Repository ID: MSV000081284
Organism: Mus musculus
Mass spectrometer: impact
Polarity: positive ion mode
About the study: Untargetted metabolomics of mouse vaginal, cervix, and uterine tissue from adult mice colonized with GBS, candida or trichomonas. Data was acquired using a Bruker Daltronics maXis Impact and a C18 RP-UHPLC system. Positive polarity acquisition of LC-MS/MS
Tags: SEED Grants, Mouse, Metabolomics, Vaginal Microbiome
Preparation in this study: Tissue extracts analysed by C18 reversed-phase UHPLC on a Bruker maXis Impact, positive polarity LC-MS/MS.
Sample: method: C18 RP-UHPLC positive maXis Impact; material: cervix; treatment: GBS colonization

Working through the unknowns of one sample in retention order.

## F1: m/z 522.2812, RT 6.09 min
86.0984|23
88.0412|27
95.0865|31
98.9845|52 [H4O4P+]
109.1018|34
120.9668|22
124.9986|21
135.1181|20
155.0102|47 [C3H8O5P+]
173.0190|90
175.1480|24
184.0724|1000
185.0769|51
245.2271|21
263.2364|61 [C18H31O+]
337.2731|610 [C21H37O3+]
338.2763|140
350.2675|68 [C21H36NO3+]
361.2738|25
383.2560|27
385.2701|46 [C18H42O6P+]
481.2314|51
-> Tentatively the lipid LPS 18:2 (C24H44NO9P, [M+H]+).

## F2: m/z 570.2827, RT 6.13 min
81.0709|59 [C6H9+]
88.0416|207
93.0701|73 [C7H9+]
95.0871|77
98.9848|271 [H4O4P+]
105.0699|111 [C8H9+]
106.0501|126 [C3H8NO3+]
107.0867|64 [C8H11+]
119.0850|119 [C9H11+]
121.1009|62 [C9H13+]
124.9996|58 [C2H6O4P+]
131.0860|89 [C10H11+]
133.1020|145 [C10H13+]
143.0840|77
145.1005|148 [C11H13+]
147.1179|86 [C11H15+]
155.0104|204 [C3H8O5P+]
157.1008|79 [C12H13+]
159.1160|118 [C12H15+]
161.1303|63
171.1152|85
173.0204|305 [C3H10O6P+]
173.1320|61 [C13H17+]
184.0724|1000
185.0734|57
185.1333|69 [C14H17+]
201.1628|118 [C15H21+]
260.0508|64
361.2722|57 [C23H37O3+]
385.2728|797
386.2768|289
398.2690|95
399.2700|57
463.2209|58
481.2323|250 [C25H38O7P+ loss of C3H7NO2]
568.2615|66
-> Probably LPS 22:6, C28H44NO9P, as [M+H]+.

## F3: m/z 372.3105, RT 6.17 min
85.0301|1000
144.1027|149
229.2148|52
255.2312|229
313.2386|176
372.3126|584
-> The ion is C21H42NO4+.

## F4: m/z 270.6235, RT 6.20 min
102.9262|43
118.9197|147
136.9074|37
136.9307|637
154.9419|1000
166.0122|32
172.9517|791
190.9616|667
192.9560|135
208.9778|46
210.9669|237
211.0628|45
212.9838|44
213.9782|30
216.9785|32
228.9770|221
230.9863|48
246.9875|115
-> Reads as inorganic or metal-containing ion.

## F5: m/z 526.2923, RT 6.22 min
81.0731|54
93.0706|61 [C7H9+]
95.0854|79 [C7H11+]
98.9855|58
104.1064|95 [C5H14NO+]
105.0711|103 [C8H9+]
107.0864|74 [C8H11+]
119.0861|225 [C9H11+]
120.9674|99 [C2H2O4P+]
129.0708|86 [C10H9+]
131.0850|105 [C10H11+]
133.1021|123 [C10H13+]
143.0872|65
145.1002|70 [C11H13+]
147.1164|52 [C11H15+]
157.1027|97
159.1156|64 [C12H15+]
169.1008|51 [C13H13+]
171.1168|60 [C13H15+]
173.0208|81 [C3H10O6P+]
176.9917|59
184.0727|241
185.0733|59
186.0762|58
195.0018|131
201.1597|62
354.2768|212
361.2729|193 [C23H37O3+]
383.2557|102
385.2729|1000 [C25H37O3+]
386.2738|295
401.2617|105
463.2229|83 [C25H36O6P+ loss of C2H9NO]
481.2311|938 [C25H38O7P+ loss of C2H7N]
482.2377|235
524.2785|119
-> Best ion formula, uncertain: C27H45NO7P+.

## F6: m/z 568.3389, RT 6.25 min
86.0973|40 [C5H12N+]
88.0413|21
93.0721|20
104.1077|217 [C5H14NO+]
119.0855|39
125.0002|20
129.0549|21
145.1005|23
146.9818|40
147.1166|25
155.0098|37
173.0198|39
175.1500|20
184.0726|1000
185.0750|59
313.2753|24
361.2751|32
385.2724|143
481.2369|20
507.2480|324
508.2506|117
550.3274|40
566.3174|56
568.3400|162 [C30H51NO7P+ precursor]
-> Probably LPC 22:6, C30H50NO7P, as [M+H]+.

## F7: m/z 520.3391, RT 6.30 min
86.0981|63
104.1075|222 [C5H14NO+]
125.0001|69 [C2H6O4P+]
146.9817|357
164.9904|24
184.0724|1000
185.0756|53
257.2445|24
258.1100|25
313.2721|299 [C19H37O3+]
314.2757|84
337.2704|52
459.2486|241
460.2491|39
481.2335|34
502.3292|34
518.3223|85
520.3395|235 [C26H51NO7P+ precursor]
-> Tentatively the lipid LPC 18:2 (C26H50NO7P, [M+H]+).

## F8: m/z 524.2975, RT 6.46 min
86.0983|25
88.0412|56
95.0869|22
98.9851|59 [H4O4P+]
106.0502|25
124.9999|42 [C2H6O4P+]
155.0100|94 [C3H8O5P+]
173.0200|68 [C3H10O6P+]
184.0724|1000
185.0754|51
247.2417|22
265.2511|44 [C18H33O+]
339.2883|701 [C21H39O3+]
340.2921|149
352.2848|84 [C21H38NO3+]
-> Tentatively the lipid LPS 18:1 (C24H46NO9P, [M+H]+).

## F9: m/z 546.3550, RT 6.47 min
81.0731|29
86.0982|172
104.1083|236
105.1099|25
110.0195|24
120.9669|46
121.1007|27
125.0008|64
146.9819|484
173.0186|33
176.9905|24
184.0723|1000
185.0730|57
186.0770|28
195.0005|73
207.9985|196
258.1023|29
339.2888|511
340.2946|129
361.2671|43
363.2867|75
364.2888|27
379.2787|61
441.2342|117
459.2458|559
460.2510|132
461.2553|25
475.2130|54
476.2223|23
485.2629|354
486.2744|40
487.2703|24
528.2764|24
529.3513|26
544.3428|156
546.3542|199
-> C28H53NO7P+; most likely C28H52NO7P as [M+H]+. No structure assigned.

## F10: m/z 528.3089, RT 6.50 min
89.0612|390
98.9862|209
104.1088|332
131.0855|106 [C10H11+]
133.0843|430
141.1644|83 [C10H21+]
155.0090|138
173.0208|170 [C3H10O6P+]
184.0723|239
185.0758|104
339.2865|413 [C21H39O3+]
340.2912|1000
341.2930|241
353.2880|121
356.2905|154
387.2893|597 [C25H39O3+]
388.2913|206
389.2957|125
475.2160|109
496.3376|141
511.3856|90
-> Best ion formula, uncertain: C27H47NO7P+. Likely class: Glycerophospholipids.

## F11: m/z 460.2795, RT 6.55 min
120.9656|57
154.9397|31
172.9493|34
176.9924|317 [C3H7NaO5P+]
184.0778|28
190.9628|41
195.0030|50 [C3H9NaO6P+]
266.2846|29
337.2720|53 [C19H38NaO3+]
399.2232|76
417.2381|1000 [C19H39NaO6P+ loss of C2H5N]
418.2419|218
419.2541|50
451.2146|39
460.2797|101 [C21H44NNaO6P+ precursor]
-> Tentatively the lipid LPE O-16:1 (C21H44NO6P, [M+Na]+).

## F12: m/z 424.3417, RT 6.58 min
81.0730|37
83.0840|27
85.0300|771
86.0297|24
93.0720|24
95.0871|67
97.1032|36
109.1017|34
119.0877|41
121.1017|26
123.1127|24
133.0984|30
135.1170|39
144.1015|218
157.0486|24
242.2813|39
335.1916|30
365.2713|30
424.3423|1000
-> The ion is C25H46NO4+. This scan alone may not settle the call.

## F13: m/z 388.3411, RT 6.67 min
88.0766|46 [C4H10NO+]
114.0904|96 [C6H12NO+]
132.1018|839 [C6H14NO2+]
133.1054|75
150.1125|118 [C6H16NO3+]
283.2624|1000 [C18H35O2+]
284.2661|205
285.2673|24
388.3412|224 [C22H46NO4+ precursor]
-> Likely 2-[bis(2-hydroxyethyl)amino]ethyl hexadecanoate, CCCCCCCCCCCCCCCC(=O)OCCN(CCO)CCO or a close isomer (C22H45NO4, [M+H]+). Likely class: Fatty Acyls.
Structure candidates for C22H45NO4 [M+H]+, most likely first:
  2-[bis(2-hydroxyethyl)amino]ethyl hexadecanoate, CCCCCCCCCCCCCCCC(=O)OCCN(CCO)CCO 0.71
  something else 0.29

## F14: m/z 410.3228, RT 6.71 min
107.0884|64
112.9911|55
119.0860|86 [C9H11+]
132.1023|1000 [C6H14NO2+]
133.0655|60 [C9H9O+]
133.1041|49
184.0747|96
197.9831|50
337.2085|208
410.3240|932 [C22H45NNaO4+ precursor]
-> Best ion formula, uncertain: C22H45NNaO4+.
Structure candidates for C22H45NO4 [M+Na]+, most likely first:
  2-[bis(2-hydroxyethyl)amino]ethyl hexadecanoate, CCCCCCCCCCCCCCCC(=O)OCCN(CCO)CCO 0.46
  something else 0.54

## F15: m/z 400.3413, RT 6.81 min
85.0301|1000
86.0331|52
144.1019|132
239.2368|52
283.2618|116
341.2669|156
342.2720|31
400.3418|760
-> The ion is C23H46NO4+. This scan alone may not settle the call.
